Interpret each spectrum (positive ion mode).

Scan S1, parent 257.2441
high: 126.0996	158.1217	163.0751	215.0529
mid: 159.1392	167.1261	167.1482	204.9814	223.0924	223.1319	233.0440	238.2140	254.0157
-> Tentative composition C16H33O2+. This scan alone may not settle the call. Much of the strong signal is not assigned to this ion. Observed at 201 s.

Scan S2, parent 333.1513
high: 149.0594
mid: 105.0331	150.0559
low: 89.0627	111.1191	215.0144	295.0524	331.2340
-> Tentative composition C18H22NO5+. The selected precursor is its M+1 isotope peak. Estimated probability 0.60. Observed at 222 s.

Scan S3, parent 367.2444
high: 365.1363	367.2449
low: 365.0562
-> Ion formula C19H36NaO5+; adduct and structure open. This ion alone may not settle the call. Observed at 376 s.

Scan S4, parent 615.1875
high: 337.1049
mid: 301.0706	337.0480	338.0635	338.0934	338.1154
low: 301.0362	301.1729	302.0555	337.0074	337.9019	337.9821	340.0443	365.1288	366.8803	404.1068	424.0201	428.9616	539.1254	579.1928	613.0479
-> No confident formula. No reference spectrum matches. Observed at 149 s.

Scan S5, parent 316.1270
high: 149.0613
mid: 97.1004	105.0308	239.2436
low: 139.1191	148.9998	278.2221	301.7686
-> Tentative composition C18H19O5+. The selected precursor is its M+1 isotope peak. Estimated probability 0.56. Observed at 472 s.

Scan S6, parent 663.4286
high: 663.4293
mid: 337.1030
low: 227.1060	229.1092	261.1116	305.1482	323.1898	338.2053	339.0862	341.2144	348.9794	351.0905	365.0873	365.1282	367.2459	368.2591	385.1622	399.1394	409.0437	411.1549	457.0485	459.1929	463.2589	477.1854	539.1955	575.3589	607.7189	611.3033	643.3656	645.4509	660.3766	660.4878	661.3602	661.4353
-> Tentative composition C32H64NaO12+. This ion alone may not settle the call. Observed at 377 s.

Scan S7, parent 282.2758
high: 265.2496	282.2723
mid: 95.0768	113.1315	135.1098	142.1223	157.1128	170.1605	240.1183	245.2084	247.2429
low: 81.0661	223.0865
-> Neutral losses: NH3 to 265.2496. By mass alone: 113.1315 C8H17+. No confident formula. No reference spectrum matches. Observed at 530 s.

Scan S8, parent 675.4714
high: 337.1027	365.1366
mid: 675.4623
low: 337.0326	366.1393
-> Tentative composition C34H68NaO11+. This ion alone may not settle the call. Observed at 453 s.

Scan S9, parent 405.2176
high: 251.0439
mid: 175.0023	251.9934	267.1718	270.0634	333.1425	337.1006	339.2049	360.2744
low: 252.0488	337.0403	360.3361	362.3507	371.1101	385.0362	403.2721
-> Tentative composition C23H34O4P+. This scan alone may not settle the call. Much of the strong signal is not assigned to this ion. Observed at 465 s.

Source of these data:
Acquired on: maXis
Run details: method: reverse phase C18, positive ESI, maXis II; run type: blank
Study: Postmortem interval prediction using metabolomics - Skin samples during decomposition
